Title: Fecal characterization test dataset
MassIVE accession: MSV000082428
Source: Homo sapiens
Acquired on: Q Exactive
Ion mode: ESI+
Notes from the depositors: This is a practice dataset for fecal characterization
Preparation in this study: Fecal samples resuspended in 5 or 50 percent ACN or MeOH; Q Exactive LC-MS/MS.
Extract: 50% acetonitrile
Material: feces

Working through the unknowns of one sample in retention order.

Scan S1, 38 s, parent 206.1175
70.065 7 C4H8N+
84.081 10 C5H10N+
100.076 4
107.049 44 C7H7O+ (loss of C5H9NO)
110.071 4
118.065 15 C8H8N+ (loss of C4H8O2)
120.081 8 C8H10N+ (loss of C4H6O2)
132.080 9 C9H10N+ (loss of C3H6O2)
144.081 22 C10H10N+ (loss of C2H6O2)
146.060 98 C9H8NO+ (loss of C3H8O)
147.063 14
147.080 7 C10H11O+ (loss of C2H5NO)
149.060 20 C9H9O2+ (loss of C3H7N)
159.092 8
160.041 4
160.075 3
162.055 15 C9H8NO2+ (loss of C3H8)
178.049 18
188.035 14
188.071 99
189.075 24
206.117 100 precursor
Result: Ion formula probably C12H16NO2+. Estimated probability 0.80.

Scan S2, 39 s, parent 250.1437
56.050 70 C3H6N+
58.066 11 C3H8N+
61.011 11
70.065 58 C4H8N+
72.081 74 C4H10N+
74.060 10 C3H8NO+
84.081 32 C5H10N+
86.096 54 C5H12N+
104.053 100
110.071 15
113.107 9
114.055 9 C5H8NO2+
120.081 12 C8H10N+
136.062 8
136.076 10 C8H10NO+
137.060 98 C8H9O2+
176.071 9 C10H10NO2+ (loss of C4H10O)
179.070 34 C10H11O3+ (loss of C4H9N)
205.098 12
208.018 8
232.119 23
250.142 51 precursor
Result: Ion formula probably C14H20NO3+. Another ion of the same compound would help confirm this. Estimated probability 0.60.

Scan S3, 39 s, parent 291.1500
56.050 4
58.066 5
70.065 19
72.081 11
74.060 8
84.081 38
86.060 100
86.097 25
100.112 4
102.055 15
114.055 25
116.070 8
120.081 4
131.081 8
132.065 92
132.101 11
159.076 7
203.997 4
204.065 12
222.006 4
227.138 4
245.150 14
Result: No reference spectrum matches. Formula: undetermined. Low-mass fragments fit 159.076 C6H11N2O3+, 132.065 C5H10NO3+, 131.081 C5H11N2O2+, 116.070 C5H10NO2+, 114.055 C5H8NO2+, 102.055 C4H8NO2+, 86.097 C5H12N+, 86.060 C4H8NO+, 84.081 C5H10N+, 74.060 C3H8NO+, 72.081 C4H10N+, 70.065 C4H8N+. Often a marker: 86.097 (leucine or isoleucine immonium), 84.081 (lysine or pipecolate immonium), 70.065 (proline immonium); isomers are possible.

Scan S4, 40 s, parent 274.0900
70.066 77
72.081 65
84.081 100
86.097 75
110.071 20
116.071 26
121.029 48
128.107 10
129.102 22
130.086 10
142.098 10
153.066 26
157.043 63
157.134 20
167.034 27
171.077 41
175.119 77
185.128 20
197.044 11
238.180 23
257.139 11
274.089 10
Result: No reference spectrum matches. Formula: undetermined. Low-mass fragments fit 171.077 C7H11N2O3+, 153.066 C7H9N2O2+, 142.098 C6H12N3O+, 130.086 C6H12NO2+, 116.071 C5H10NO2+, 110.071 C5H8N3+, 86.097 C5H12N+, 84.081 C5H10N+, 72.081 C4H10N+, 70.066 C4H8N+. Often a marker: 110.071 (histidine immonium), 86.097 (leucine or isoleucine immonium), 84.081 (lysine or pipecolate immonium); isomers are possible.

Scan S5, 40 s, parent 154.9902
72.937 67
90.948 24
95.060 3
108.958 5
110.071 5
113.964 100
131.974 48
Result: Reads as inorganic or metal-containing ion. Estimated probability 0.80.

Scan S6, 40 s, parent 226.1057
55.055 4 C4H7+
70.065 32 C4H8N+
82.065 6 C5H8N+
84.044 30 C4H6NO+
84.081 23 C5H10N+
86.097 21 C5H12N+
116.071 53 C5H10NO2+
123.044 6 C7H7O2+
126.055 12 C6H8NO2+
126.089 22 C5H13NNaO+
136.076 4 C8H10NO+ (loss of CH7NaO3)
149.071 5
152.071 11 C8H10NO2+ (loss of CH7NaO2)
180.066 11
181.097 12
182.082 4
183.065 11
207.113 12
208.096 5
209.092 14
209.129 6
226.106 100 precursor
Result: Ion formula probably C9H17NNaO4+. Estimated probability 0.54.
Ranked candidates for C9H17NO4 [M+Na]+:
4-(5-hydroxypentylamino)-4-oxobutanoic acid, O=C(O)CCC(=O)NCCCCCO, p=0.20
something else, p=0.80

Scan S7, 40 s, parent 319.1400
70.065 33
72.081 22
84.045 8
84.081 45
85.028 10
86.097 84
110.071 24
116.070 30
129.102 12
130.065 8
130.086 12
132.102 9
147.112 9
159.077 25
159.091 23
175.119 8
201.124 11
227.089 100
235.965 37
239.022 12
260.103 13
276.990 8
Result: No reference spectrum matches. Formula: undetermined. Low-mass fragments fit 159.091 C10H11N2+, 159.077 C6H11N2O3+, 147.112 C6H15N2O2+, 132.102 C6H14NO2+, 130.065 C9H8N+, 129.102 C6H13N2O+, 116.070 C5H10NO2+, 110.071 C5H8N3+, 86.097 C5H12N+, 85.028 C4H5O2+, 84.081 C5H10N+, 84.045 C4H6NO+, 72.081 C4H10N+, 70.065 C4H8N+. Often a marker: 159.091 (tryptophan immonium), 110.071 (histidine immonium), 86.097 (leucine or isoleucine immonium); isomers are possible.

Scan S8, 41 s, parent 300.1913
70.065 100 C4H8N+
72.081 26 C4H10N+
84.045 6 C4H6NO+
84.081 61 C5H10N+
86.097 84 C5H12N+
86.882 5
110.071 13 C5H8N3+
113.071 9 C5H9N2O+
116.070 10 C5H10NO2+
121.065 9 C8H9O+
126.091 10 C7H12NO+
129.102 21 C6H13N2O+
130.086 8 C6H12NO2+
136.062 43
137.066 7
154.087 7 C8H12NO2+
157.076 12 C10H9N2+
159.076 7 C6H11N2O3+
183.149 8 C10H19N2O+
187.107 60 C8H15N2O3+
240.077 6
300.192 14 precursor
Result: Likely formula C14H25N3O4 ([M+H]+, ion C14H26N3O4+). Estimated probability 0.94.
Ranked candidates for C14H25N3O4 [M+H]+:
Ile-Pro-Ala, CCC(C)C(N)C(=O)N1CCCC1C(=O)NC(C)C(=O)O, p=0.16
Leu-Pro-Ala, CC(C)CC(N)C(=O)N1CCCC1C(=O)NC(C)C(=O)O, p=0.11
something else, p=0.73
